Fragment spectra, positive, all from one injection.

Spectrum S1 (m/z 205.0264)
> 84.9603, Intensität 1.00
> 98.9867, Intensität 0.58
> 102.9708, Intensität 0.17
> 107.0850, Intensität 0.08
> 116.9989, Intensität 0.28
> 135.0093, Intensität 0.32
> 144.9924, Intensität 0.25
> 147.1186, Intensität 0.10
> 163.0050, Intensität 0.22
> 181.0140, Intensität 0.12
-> No formula scored well. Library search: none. Retention 314 s.

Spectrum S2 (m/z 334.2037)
> 85.0287, Intensität 1.00 (C4H5O2+)
> 91.0550, Intensität 0.16 (C7H7+)
> 105.0342, Intensität 0.23 (C7H5O+)
> 144.1029, Intensität 0.15 (C7H14NO2+)
> 147.1189, Intensität 0.40 (C11H15+)
> 149.0621, Intensität 0.65
> 150.0648, Intensität 0.17
> 221.1584, Intensität 0.14
> 250.9399, Intensität 0.19
> 258.9641, Intensität 0.15
-> Ion C19H28NO4+, likely [M+H]+ of C19H27NO4; structure open. Confidence 0.80. Retention 253 s.

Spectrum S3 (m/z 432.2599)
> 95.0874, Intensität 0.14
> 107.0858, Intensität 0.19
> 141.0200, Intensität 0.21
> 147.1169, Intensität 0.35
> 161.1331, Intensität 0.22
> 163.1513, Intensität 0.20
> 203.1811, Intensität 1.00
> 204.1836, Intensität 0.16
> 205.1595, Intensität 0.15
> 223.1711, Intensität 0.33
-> Fragments with one fitting formula: 161.1331 C12H17+, 141.0200 C6H5O4+, 107.0858 C8H11+, 95.0874 C7H11+. No formula scored well. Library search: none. Retention 271 s.

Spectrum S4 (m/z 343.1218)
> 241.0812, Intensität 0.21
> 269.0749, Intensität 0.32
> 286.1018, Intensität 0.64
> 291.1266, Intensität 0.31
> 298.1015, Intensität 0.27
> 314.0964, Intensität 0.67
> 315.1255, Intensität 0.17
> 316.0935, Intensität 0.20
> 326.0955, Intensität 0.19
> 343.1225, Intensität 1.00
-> Losses from the precursor: NH3 to 326.0955, CO to 315.1255, CH3NO to 298.1015. No formula scored well. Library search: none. Retention 224 s.

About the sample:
Source: Homo sapiens
Instrument: impact
Preparation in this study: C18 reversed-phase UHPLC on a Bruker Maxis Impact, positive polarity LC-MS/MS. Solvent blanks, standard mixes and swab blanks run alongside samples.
Sample: material: Urine; method: C18 RP-UHPLC, positive mode, Bruker Maxis Impact; clinical group: type 1 diabetes
Data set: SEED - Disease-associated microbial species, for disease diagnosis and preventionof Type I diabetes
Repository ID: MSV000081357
